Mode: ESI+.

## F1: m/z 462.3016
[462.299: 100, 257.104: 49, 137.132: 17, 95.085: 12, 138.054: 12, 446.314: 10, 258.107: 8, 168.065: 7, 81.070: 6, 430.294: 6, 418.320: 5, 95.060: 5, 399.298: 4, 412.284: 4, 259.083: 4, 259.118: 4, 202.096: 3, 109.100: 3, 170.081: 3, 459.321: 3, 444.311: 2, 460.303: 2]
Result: Fragments with one fitting formula: 95.085 C7H11+, 81.070 C6H9+. No formula scored well. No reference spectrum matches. Observed at 8.7 min.

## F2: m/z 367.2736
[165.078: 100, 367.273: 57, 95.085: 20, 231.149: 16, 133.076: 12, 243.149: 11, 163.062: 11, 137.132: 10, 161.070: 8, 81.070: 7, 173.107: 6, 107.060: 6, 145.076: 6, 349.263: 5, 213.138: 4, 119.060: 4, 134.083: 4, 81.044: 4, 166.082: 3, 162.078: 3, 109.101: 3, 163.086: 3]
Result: Best ion formula, uncertain: C24H35N2O+. Observed at 8.7 min.

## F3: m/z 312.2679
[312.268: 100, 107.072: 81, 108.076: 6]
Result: Likely formula C22H33N ([M+H]+, ion C22H34N+). Observed at 8.7 min.

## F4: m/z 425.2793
[425.279: 100 <C26H37N2O3+ precursor>, 192.089: 14, 191.081: 10 <C10H11N2O2+>, 147.091: 9 <C9H11N2+>, 133.076: 8 <C8H9N2+>, 140.057: 7, 95.085: 7 <C7H11+>, 139.050: 6 <C6H7N2O2+>, 220.084: 6, 219.076: 5 <C11H11N2O3+>, 223.083: 5, 259.144: 4 <C15H19N2O2+ (loss of C11H18O)>, 289.154: 4 <C16H21N2O3+ (loss of C10H16)>, 137.132: 4, 165.067: 3, 81.070: 3 <C6H9+>, 301.154: 3 <C17H21N2O3+ (loss of C9H16)>, 119.072: 3, 128.070: 2 <C6H10NO2+>, 221.092: 2 <C11H13N2O3+>, 119.061: 2 <C7H7N2+>, 231.111: 2 <C13H15N2O2+ (loss of C13H22O)>]
Result: Best ion formula, uncertain: C26H37N2O3+. A better scan would help confirm this. Observed at 8.7 min.

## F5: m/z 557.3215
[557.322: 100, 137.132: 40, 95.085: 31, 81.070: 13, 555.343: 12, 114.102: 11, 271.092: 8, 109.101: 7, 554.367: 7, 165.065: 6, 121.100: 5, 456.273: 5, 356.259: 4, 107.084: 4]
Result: Fragments with one fitting formula: 114.102 C5H12N3+, 95.085 C7H11+, 81.070 C6H9+. No formula scored well. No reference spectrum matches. Observed at 8.7 min.

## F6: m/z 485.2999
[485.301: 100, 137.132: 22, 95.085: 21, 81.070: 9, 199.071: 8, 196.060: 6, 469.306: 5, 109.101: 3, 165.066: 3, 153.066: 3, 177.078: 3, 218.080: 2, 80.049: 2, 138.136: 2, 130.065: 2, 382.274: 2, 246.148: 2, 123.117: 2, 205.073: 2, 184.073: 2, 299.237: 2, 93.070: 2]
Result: Fragments with one fitting formula: 130.065 C9H8N+, 109.101 C8H13+, 95.085 C7H11+, 93.070 C7H9+, 81.070 C6H9+, 80.049 C5H6N+. Candidate ion formulas, none certain: C28H41N2O5+ (96% of fragment height). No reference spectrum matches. Observed at 8.8 min.

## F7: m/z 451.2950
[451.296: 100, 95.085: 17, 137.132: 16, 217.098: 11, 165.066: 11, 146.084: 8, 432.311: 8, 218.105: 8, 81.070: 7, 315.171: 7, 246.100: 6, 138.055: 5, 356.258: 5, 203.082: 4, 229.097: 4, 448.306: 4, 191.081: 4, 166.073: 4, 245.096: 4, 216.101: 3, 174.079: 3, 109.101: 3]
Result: Fragments with one fitting formula: 109.101 C8H13+, 95.085 C7H11+, 81.070 C6H9+. Candidate ion formulas, none certain: C28H39N2O3+ (91% of fragment height). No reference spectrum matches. Observed at 8.8 min.

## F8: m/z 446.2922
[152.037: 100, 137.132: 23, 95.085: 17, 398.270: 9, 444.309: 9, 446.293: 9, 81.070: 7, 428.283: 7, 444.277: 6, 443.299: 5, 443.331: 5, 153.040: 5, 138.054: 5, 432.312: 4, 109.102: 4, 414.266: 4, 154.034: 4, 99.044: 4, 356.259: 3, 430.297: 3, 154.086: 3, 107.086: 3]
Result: Candidate ion formulas, none certain: C23H44NO5S+ (76% of fragment height). Top candidate: [M+H]+ of C23H43NO5S. If C23H44NO5S+: fragments: 428.283 C23H42NO4S+, 398.270 C22H40NO3S+, 152.037 C4H10NO3S+, 138.054 C7H8NO2+, 109.102 C8H13+, 95.085 C7H11+, 81.070 C6H9+. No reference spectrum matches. Observed at 8.8 min.

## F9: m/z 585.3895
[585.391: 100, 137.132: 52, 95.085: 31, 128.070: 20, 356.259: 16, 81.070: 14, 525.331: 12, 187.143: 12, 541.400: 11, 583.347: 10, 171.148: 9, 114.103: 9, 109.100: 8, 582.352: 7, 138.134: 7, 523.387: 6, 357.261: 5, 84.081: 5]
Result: Neutral losses: CO2 to 541.400. Fragments with one fitting formula: 95.085 C7H11+, 84.081 C5H10N+, 81.070 C6H9+. Candidate ion formulas, none certain: C34H53N2O6+ (86% of fragment height). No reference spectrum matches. Observed at 8.8 min.

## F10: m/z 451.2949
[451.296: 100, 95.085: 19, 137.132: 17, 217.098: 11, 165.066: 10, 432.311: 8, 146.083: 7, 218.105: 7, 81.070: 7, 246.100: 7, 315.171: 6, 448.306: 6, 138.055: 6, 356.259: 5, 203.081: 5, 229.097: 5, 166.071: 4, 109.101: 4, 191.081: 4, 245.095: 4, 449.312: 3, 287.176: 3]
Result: Fragments with one fitting formula: 109.101 C8H13+, 95.085 C7H11+, 81.070 C6H9+. Candidate ion formulas, none certain: C28H39N2O3+ (82% of fragment height). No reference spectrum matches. Observed at 8.8 min.

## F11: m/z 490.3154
[196.060: 100 <C9H10NO4+>, 490.317: 39 <C28H44NO6+ precursor>, 198.076: 32 <C9H12NO4+>, 228.087: 21 <C10H14NO5+>, 137.132: 20, 487.312: 15, 95.085: 12 <C7H11+>, 458.291: 12 <C27H40NO5+ (loss of CH4O)>, 214.071: 11 <C9H12NO5+>, 197.063: 10, 469.307: 9, 168.065: 9 <C8H10NO3+>, 298.253: 7 <C21H32N+ (loss of C7H12O6)>, 488.316: 6, 81.070: 6 <C6H9+>, 299.238: 5 <C21H31O+ (loss of C7H13NO5)>, 152.071: 5 <C8H10NO2+>, 109.101: 5 <C8H13+>, 470.310: 4, 414.264: 4, 123.116: 4, 459.293: 3]
Result: Best ion formula, uncertain: C28H44NO6+. Observed at 8.8 min.

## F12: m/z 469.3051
[469.306: 100 <C28H41N2O4+ precursor>, 137.132: 25, 95.085: 25 <C7H11+>, 467.292: 14, 81.070: 9 <C6H9+>, 466.304: 7, 236.115: 6, 121.101: 6, 109.101: 5 <C8H13+>, 333.182: 5 <C18H25N2O4+ (loss of C10H16)>, 203.081: 5 <C11H11N2O2+>, 264.118: 5, 139.050: 4 <C6H7N2O2+>, 289.155: 4 <C16H21N2O3+ (loss of C12H20O)>, 203.179: 4 <C15H23+>, 133.076: 4 <C8H9N2+>, 107.085: 4 <C8H11+>, 123.116: 4, 133.101: 4 <C10H13+>, 299.238: 4 <C21H31O+ (loss of C7H10N2O3)>, 235.108: 4 <C12H15N2O3+>, 138.136: 4]
Result: Best ion formula, uncertain: C28H41N2O4+. This ion alone may not settle the call. Observed at 8.8 min.

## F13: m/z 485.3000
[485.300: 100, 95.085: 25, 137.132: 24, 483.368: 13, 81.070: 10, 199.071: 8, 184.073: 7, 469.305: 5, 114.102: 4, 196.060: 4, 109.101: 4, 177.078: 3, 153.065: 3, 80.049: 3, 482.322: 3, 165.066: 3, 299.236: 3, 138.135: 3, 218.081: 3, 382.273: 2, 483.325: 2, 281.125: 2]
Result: Fragments with one fitting formula: 109.101 C8H13+, 95.085 C7H11+, 81.070 C6H9+. No formula scored well. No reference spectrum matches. Observed at 8.8 min.

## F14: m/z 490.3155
[196.060: 100 <C9H10NO4+>, 490.315: 48 <C28H44NO6+ precursor>, 137.132: 37, 198.075: 35 <C9H12NO4+>, 95.085: 25 <C7H11+>, 487.312: 25, 228.086: 20 <C10H14NO5+>, 298.252: 18 <C21H32N+ (loss of C7H12O6)>, 469.305: 18, 458.289: 14 <C27H40NO5+ (loss of CH4O)>, 81.070: 12 <C6H9+>, 214.070: 12 <C9H12NO5+>, 488.315: 11, 168.065: 10 <C8H10NO3+>, 299.237: 10 <C21H31O+ (loss of C7H13NO5)>, 470.307: 9, 197.063: 9, 109.101: 8 <C8H13+>, 138.135: 6, 121.100: 6, 414.262: 6 <C25H36NO4+ (loss of C3H8O2)>, 123.116: 6]
Result: Best ion formula, uncertain: C28H44NO6+. Observed at 8.8 min.

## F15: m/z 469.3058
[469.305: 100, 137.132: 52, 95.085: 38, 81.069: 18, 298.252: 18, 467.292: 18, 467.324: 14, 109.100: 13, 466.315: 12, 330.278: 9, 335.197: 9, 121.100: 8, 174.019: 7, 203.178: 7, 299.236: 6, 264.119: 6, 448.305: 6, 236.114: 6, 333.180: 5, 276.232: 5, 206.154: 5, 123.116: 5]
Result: Fragments with one fitting formula: 95.085 C7H11+. Candidate ion formulas, none certain: C28H41N2O4+ (82% of fragment height). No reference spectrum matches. Observed at 8.8 min.

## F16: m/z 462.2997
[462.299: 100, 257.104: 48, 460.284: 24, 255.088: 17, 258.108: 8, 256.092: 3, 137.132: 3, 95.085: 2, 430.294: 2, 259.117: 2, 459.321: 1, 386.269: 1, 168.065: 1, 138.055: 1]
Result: Candidate ion formulas, none certain: C23H45NO6P+ (82% of fragment height). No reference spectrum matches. Observed at 8.8 min.

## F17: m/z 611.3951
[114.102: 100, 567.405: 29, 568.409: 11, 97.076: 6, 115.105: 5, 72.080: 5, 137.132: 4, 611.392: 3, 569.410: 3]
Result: Neutral losses: CO2 to 567.405. Fragments with one fitting formula: 97.076 C5H9N2+, 72.080 C4H10N+. No formula scored well. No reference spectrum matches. Observed at 8.8 min.

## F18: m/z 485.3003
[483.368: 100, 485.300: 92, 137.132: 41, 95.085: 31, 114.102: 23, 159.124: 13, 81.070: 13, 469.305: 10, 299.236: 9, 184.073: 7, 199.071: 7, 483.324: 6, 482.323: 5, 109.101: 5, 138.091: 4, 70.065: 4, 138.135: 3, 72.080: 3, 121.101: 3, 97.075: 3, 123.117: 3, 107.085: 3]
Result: Fragments with one fitting formula: 109.101 C8H13+, 95.085 C7H11+, 81.070 C6H9+. No formula scored well. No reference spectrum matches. Observed at 8.9 min.

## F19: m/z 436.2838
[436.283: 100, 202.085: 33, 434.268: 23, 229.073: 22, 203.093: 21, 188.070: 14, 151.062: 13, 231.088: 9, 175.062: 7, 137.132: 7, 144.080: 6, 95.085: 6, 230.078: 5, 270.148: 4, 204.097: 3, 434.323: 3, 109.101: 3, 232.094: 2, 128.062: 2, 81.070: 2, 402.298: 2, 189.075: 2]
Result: Fragments with one fitting formula: 109.101 C8H13+, 81.070 C6H9+. Candidate ion formulas, none certain: C21H43NO6P+ (91% of fragment height). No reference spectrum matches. Observed at 8.9 min.

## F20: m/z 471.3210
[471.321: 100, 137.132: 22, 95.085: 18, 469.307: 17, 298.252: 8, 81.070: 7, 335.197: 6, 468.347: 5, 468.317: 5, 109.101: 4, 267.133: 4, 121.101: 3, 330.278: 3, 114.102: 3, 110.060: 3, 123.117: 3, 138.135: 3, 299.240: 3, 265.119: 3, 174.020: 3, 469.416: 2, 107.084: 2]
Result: Fragments with one fitting formula: 95.085 C7H11+, 81.070 C6H9+. Candidate ion formulas, none certain: C28H43N2O4+ (76% of fragment height). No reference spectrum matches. Observed at 8.9 min.

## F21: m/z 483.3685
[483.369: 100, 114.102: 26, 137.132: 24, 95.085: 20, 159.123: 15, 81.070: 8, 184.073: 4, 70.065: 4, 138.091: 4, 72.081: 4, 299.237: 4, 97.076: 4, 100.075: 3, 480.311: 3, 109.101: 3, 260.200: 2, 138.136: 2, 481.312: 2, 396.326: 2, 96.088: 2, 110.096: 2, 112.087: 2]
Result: Fragments with one fitting formula: 110.096 C7H12N+, 109.101 C8H13+, 97.076 C5H9N2+, 95.085 C7H11+, 81.070 C6H9+, 72.081 C4H10N+, 70.065 C4H8N+. Candidate ion formulas, none certain: C29H47N4O2+ (87% of fragment height). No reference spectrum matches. Observed at 8.9 min.

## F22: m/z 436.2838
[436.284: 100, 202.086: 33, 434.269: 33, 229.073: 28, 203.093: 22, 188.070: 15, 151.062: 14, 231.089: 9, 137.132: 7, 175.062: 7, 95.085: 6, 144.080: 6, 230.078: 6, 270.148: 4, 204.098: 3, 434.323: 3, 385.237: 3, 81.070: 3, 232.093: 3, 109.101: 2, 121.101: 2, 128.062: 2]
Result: Fragments with one fitting formula: 109.101 C8H13+, 95.085 C7H11+, 81.070 C6H9+. Candidate ion formulas, none certain: C21H43NO6P+ (97% of fragment height). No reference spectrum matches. Observed at 8.9 min.

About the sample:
Species: Dictyonella (sponge)
Run details: material: frozen sponge tissue; setting: Solomon Islands; method: C18 reversed phase, positive ESI, Bruker ImpactII Qq-TOF; extract: dichloromethane-methanol (1:1)
Title: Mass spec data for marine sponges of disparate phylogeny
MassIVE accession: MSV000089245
